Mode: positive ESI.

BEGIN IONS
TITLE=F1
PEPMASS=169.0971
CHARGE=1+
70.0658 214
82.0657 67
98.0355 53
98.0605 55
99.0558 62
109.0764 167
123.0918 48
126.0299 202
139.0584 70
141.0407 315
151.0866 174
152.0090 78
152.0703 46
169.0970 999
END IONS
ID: Likely formula C8H12N2O2 ([M+H]+, ion C8H13N2O2+). Retention 118 s.
Assigned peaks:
169.0970 C8H13N2O2+ (precursor)
152.0703 C8H10NO2+ (loss of NH3)
151.0866 C8H11N2O+ (loss of H2O)
123.0918 C7H11N2+ (loss of CH2O2)
109.0764 C6H9N2+ (loss of C2H4O2)
99.0558 C4H7N2O+ (loss of C4H6O)
98.0605 C5H8NO+ (loss of C3H5NO)
82.0657 C5H8N+ (loss of C3H5NO2)
70.0658 C4H8N+ (loss of C4H5NO2)

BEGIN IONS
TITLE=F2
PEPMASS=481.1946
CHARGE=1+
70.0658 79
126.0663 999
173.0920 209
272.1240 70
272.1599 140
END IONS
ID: Fragments with one fitting formula: 173.0920 C7H13N2O3+, 126.0663 C5H8N3O+. Retention 119 s.

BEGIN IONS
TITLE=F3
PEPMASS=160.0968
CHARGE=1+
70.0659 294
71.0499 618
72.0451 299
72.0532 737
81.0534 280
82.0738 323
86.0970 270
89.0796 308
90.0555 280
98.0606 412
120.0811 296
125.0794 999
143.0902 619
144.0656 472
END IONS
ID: Likely formula C7H13NO3 ([M+H]+, ion C7H14NO3+). Much of the strong signal is not assigned to this ion. Retention 120 s.

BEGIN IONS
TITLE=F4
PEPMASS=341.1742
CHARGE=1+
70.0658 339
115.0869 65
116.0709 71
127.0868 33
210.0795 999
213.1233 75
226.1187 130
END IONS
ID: Fragments with one fitting formula: 116.0709 C5H10NO2+, 115.0869 C5H11N2O+. Retention 121 s.

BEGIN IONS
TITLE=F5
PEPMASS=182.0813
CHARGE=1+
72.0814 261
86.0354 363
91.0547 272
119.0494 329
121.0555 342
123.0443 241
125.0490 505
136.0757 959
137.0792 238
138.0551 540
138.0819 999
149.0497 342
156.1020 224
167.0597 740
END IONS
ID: Likely formula C9H11NO3 ([M+H]+, ion C9H12NO3+). Retention 134 s.

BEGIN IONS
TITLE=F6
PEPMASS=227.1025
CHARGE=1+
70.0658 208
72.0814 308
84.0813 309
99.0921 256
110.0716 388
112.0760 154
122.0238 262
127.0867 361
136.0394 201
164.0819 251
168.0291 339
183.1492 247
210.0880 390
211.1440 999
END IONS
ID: The ion is C10H15N2O4+. A better scan would help confirm this. Retention 136 s.
Assigned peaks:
168.0291 C7H6NO4+ (loss of C3H9N)
136.0394 C7H6NO2+ (loss of C3H9NO2)
127.0867 C6H11N2O+
122.0238 C6H4NO2+
112.0760 C6H10NO+
99.0921 C5H11N2+
84.0813 C5H10N+
72.0814 C4H10N+
70.0658 C4H8N+

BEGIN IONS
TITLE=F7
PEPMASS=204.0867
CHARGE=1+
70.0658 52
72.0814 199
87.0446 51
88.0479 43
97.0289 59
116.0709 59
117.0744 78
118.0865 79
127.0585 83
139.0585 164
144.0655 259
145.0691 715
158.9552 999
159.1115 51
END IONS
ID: Likely formula C8H13NO5 ([M+H]+, ion C8H14NO5+). Much of the strong signal is not assigned to this ion. Retention 137 s.

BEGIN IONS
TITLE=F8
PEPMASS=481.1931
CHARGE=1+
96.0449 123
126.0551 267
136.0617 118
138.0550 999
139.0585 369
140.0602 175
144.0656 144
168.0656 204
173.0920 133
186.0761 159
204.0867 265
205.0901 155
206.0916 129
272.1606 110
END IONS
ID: Tentative composition C19H31N2O12+. What was isolated is the M+2 isotope of that ion. Retention 147 s.

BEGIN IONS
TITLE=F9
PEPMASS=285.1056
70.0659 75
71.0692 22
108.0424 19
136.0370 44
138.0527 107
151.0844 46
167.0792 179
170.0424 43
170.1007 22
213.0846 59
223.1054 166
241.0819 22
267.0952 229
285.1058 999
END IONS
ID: Likely formula C10H18N2O6 ([M+Na]+, ion C10H18N2NaO6+). Class: Carboxylic acids and derivatives. Retention 151 s.
Assigned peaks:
285.1058 C10H18N2NaO6+ (precursor)
267.0952 C10H16N2NaO5+ (loss of H2O)
223.1054 C9H16N2NaO3+ (loss of CH2O3)
213.0846 C7H14N2NaO4+ (loss of C3H4O2)
170.0424 C5H9NNaO4+
167.0792 C6H12N2NaO2+
151.0844 C6H12N2NaO+
138.0527 C5H9NNaO2+
136.0370 C5H7NNaO2+
108.0424 C4H7NNaO+
70.0659 C4H8N+

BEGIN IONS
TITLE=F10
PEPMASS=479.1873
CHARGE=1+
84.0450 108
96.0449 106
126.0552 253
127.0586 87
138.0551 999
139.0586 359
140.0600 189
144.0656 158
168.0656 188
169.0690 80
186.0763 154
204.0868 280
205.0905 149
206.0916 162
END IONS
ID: Likely (NAG)(NAM)-None, CC(=O)NC1C(OC2C(CO)OC(O)C(NC(C)=O)C2OC(C)C(=O)O)OC(CO)C(O)C1O or a close isomer (C19H32N2O13, [M+H-H2O]+). Class: Organooxygen compounds. Retention 151 s.
Chance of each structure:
(NAG)(NAM)-None, CC(=O)NC1C(OC2C(CO)OC(O)C(NC(C)=O)C2OC(C)C(=O)O)OC(CO)C(O)C1O as [M+H-H2O]+ (14%)
(NAG)(anNAM)-None, CC(=O)NC1C(OC2C3COC(O3)C(NC(C)=O)C2OC(C)C(=O)O)OC(CO)C(O)C1O as [M+H]+ (4%)
not listed (82%)
Assigned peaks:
204.0868 C8H14NO5+
186.0763 C8H12NO4+
168.0656 C8H10NO3+
144.0656 C6H10NO3+
138.0551 C7H8NO2+
126.0552 C6H8NO2+
96.0449 C5H6NO+
84.0450 C4H6NO+

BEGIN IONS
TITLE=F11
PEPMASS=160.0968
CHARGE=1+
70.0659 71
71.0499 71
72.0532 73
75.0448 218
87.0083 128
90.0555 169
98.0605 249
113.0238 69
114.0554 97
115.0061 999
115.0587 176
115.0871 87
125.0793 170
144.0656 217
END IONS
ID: Likely formula C7H13NO3 ([M+H]+, ion C7H14NO3+). Much of the strong signal is not assigned to this ion. Retention 153 s.

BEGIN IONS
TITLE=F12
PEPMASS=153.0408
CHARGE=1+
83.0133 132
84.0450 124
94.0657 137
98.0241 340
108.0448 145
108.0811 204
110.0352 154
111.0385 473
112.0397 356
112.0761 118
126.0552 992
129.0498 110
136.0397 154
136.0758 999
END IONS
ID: Likely formula C5H4N4O2 ([M+H]+, ion C5H5N4O2+). Much of the strong signal is not assigned to this ion. Retention 154 s.

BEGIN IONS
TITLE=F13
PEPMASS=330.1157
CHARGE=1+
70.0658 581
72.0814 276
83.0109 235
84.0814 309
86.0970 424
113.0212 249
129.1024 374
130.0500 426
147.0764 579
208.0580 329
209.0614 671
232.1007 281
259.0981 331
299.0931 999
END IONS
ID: Tentative composition C12H21NNaO8+. Another ion of the same compound would help confirm this. Retention 154 s.

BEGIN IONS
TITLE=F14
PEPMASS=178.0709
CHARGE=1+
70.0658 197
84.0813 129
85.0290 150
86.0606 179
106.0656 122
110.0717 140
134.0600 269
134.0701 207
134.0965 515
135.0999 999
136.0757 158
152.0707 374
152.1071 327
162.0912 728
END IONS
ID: Tentative composition C6H12NO5+. Much of the strong signal is not assigned to this ion. Retention 157 s.

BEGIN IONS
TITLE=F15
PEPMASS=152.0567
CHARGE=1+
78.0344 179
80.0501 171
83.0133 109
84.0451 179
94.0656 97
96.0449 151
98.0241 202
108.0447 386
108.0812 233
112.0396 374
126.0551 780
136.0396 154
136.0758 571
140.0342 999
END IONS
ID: The ion is C5H6N5O+. A better scan would help confirm this. Much of the strong signal is not assigned to this ion. Retention 161 s.

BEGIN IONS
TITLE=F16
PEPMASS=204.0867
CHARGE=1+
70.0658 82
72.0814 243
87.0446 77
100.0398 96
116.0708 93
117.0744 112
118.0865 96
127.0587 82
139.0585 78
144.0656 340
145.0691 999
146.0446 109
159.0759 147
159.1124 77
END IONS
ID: Likely formula C8H13NO5 ([M+H]+, ion C8H14NO5+). Much of the strong signal is not assigned to this ion. Retention 163 s.

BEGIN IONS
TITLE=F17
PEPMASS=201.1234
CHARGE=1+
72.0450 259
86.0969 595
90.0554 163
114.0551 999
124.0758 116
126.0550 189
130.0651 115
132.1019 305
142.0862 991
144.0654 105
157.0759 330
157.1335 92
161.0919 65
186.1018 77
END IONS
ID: Tentative composition C9H17N2O3+. Retention 163 s.
Assigned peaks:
161.0919 C6H13N2O3+ (loss of C3H4)
157.1335 C8H17N2O+ (loss of CO2)
144.0654 C6H10NO3+ (loss of C3H7N)
142.0862 C7H12NO2+ (loss of C2H5NO)
132.1019 C6H14NO2+ (loss of C3H3NO)
130.0651 C9H8N+ (loss of H9NO3)
126.0550 C6H8NO2+ (loss of C3H9NO)
124.0758 C7H10NO+ (loss of C2H7NO2)
114.0551 C5H8NO2+ (loss of C4H9NO)
90.0554 C3H8NO2+
86.0969 C5H12N+
72.0450 C3H6NO+

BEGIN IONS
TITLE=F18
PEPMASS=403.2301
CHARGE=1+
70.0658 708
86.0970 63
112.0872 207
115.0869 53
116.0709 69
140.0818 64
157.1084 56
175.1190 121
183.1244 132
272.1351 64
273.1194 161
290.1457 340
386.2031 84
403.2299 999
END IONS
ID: Tentatively Asp-Arg-Ile, CCC(C)C(NC(=O)C(CCCN=C(N)N)NC(=O)C(N)CC(=O)O)C(=O)O or a related isomer (C16H30N6O6, [M+H]+). Retention 164 s.
Assigned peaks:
403.2299 C16H31N6O6+ (precursor)
386.2031 C16H28N5O6+ (loss of NH3)
290.1457 C10H20N5O5+
273.1194 C10H17N4O5+
272.1351 C10H18N5O4+
183.1244 C8H15N4O+
175.1190 C6H15N4O2+
157.1084 C6H13N4O+
140.0818 C6H10N3O+
116.0709 C5H10NO2+
115.0869 C5H11N2O+
112.0872 C5H10N3+
86.0970 C5H12N+
70.0658 C4H8N+

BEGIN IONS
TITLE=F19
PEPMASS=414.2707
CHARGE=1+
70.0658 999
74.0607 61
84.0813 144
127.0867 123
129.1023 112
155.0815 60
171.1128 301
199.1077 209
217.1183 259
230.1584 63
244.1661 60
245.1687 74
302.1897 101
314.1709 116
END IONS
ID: Likely formula C19H35N5O5 ([M+H]+, ion C19H36N5O5+). Retention 166 s.
Assigned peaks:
314.1709 C14H24N3O5+
244.1661 C11H22N3O3+
217.1183 C9H17N2O4+
199.1077 C9H15N2O3+
171.1128 C8H15N2O2+
155.0815 C7H11N2O2+
129.1023 C6H13N2O+
127.0867 C6H11N2O+
84.0813 C5H10N+
74.0607 C3H8NO+
70.0658 C4H8N+

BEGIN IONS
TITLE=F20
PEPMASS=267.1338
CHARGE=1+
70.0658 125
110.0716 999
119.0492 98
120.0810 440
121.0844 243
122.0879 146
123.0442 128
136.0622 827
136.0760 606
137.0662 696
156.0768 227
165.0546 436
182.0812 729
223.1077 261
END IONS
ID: Tentative composition C13H19N2O4+. Retention 168 s.

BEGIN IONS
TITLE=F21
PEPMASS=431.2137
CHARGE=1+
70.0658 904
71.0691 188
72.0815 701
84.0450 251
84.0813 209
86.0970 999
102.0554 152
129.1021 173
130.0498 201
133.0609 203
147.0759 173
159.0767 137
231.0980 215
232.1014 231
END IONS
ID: Tentative composition C18H31N4O8+. The call may need more than this one scan. Retention 168 s.
Assigned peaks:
231.0980 C9H15N2O5+
159.0767 C6H11N2O3+
147.0759 C5H11N2O3+
133.0609 C4H9N2O3+
130.0498 C5H8NO3+
129.1021 C6H13N2O+
102.0554 C4H8NO2+
86.0970 C5H12N+
84.0813 C5H10N+
84.0450 C4H6NO+
72.0815 C4H10N+
70.0658 C4H8N+

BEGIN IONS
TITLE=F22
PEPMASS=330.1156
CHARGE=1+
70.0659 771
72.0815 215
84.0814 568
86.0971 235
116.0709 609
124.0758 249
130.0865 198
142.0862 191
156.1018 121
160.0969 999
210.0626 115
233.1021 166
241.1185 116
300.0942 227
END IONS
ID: Likely formula C12H21NO8 ([M+Na]+, ion C12H21NNaO8+). Class: Organooxygen compounds. A better scan would help confirm this. Retention 175 s.
Chance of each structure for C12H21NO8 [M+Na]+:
COC1OC(CO)C(O)C(OC(C)C(=O)O)C1NC(C)=O (44%)
not listed (56%)
Assigned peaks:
233.1021 C10H17O6+ (loss of C2H4NNaO2)
160.0969 C7H14NO3+
156.1018 C8H14NO2+
142.0862 C7H12NO2+
130.0865 C6H12NO2+
124.0758 C7H10NO+
116.0709 C5H10NO2+
86.0971 C5H12N+
84.0814 C5H10N+
72.0815 C4H10N+
70.0659 C4H8N+

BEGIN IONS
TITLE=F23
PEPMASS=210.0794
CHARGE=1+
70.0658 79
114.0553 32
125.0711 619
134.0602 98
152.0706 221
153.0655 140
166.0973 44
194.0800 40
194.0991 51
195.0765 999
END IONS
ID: Tentative composition C7H16NO4S+. The call may need more than this one scan. Much of the strong signal is not assigned to this ion. Retention 179 s.

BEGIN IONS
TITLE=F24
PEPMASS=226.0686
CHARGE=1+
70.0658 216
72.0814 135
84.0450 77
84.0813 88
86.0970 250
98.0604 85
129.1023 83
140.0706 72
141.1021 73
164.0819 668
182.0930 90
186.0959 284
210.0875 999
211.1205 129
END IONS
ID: The ion is C8H13NNaO5+. Another ion of the same compound would help confirm this. Much of the strong signal is not assigned to this ion. Retention 181 s.

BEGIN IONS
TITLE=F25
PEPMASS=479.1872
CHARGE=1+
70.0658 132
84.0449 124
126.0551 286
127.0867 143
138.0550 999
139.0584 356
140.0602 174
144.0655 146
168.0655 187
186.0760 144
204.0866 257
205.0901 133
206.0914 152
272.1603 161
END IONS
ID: Likely (NAG)(NAM)-None, CC(=O)NC1C(OC2C(CO)OC(O)C(NC(C)=O)C2OC(C)C(=O)O)OC(CO)C(O)C1O or a close isomer (C19H32N2O13, [M+H-H2O]+). Retention 181 s.
Chance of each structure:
(NAG)(NAM)-None, CC(=O)NC1C(OC2C(CO)OC(O)C(NC(C)=O)C2OC(C)C(=O)O)OC(CO)C(O)C1O as [M+H-H2O]+ (14%)
(NAG)(anNAM)-None, CC(=O)NC1C(OC2C3COC(O3)C(NC(C)=O)C2OC(C)C(=O)O)OC(CO)C(O)C1O as [M+H]+ (4%)
not listed (82%)
Assigned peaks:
204.0866 C8H14NO5+
186.0760 C8H12NO4+
168.0655 C8H10NO3+
144.0655 C6H10NO3+
138.0550 C7H8NO2+
127.0867 C6H11N2O+
126.0551 C6H8NO2+
84.0449 C4H6NO+
70.0658 C4H8N+

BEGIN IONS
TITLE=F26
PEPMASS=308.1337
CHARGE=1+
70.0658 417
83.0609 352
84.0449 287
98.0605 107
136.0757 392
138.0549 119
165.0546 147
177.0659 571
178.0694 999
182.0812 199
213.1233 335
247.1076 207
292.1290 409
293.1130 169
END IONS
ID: The ion is C12H22NO8+. A better scan would help confirm this. Retention 182 s.

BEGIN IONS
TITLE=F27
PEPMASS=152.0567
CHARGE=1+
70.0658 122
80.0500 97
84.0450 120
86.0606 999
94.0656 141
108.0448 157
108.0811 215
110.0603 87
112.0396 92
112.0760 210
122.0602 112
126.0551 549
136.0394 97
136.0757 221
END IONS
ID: Tentative composition C5H6N5O+. A better scan would help confirm this. Much of the strong signal is not assigned to this ion. Retention 184 s.

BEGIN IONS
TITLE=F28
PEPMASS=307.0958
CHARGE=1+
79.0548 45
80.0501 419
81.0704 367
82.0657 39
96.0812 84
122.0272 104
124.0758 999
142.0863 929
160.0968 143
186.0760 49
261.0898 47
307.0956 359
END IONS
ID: Likely formula C11H18N2O6S ([M+H]+, ion C11H19N2O6S+). Class: Carboxylic acids and derivatives. Retention 184 s.
Assigned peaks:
307.0956 C11H19N2O6S+ (precursor)
261.0898 C10H17N2O4S+ (loss of CH2O2)
186.0760 C8H12NO4+
160.0968 C7H14NO3+
142.0863 C7H12NO2+
124.0758 C7H10NO+
122.0272 C3H8NO2S+
96.0812 C6H10N+
81.0704 C6H9+
80.0501 C5H6N+
79.0548 C6H7+

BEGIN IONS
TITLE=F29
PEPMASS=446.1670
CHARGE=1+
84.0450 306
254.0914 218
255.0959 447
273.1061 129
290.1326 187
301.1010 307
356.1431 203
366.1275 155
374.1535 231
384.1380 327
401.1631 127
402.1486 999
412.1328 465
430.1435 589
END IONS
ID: Unassigned. Retention 187 s.

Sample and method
Organism or sample type: Streptomyces clavuligerus
This injection: genotype: wild type; strain: ATCC 27064
Data set: Streptomyces clavuligerus Lab
Tags: Specialized metabolites
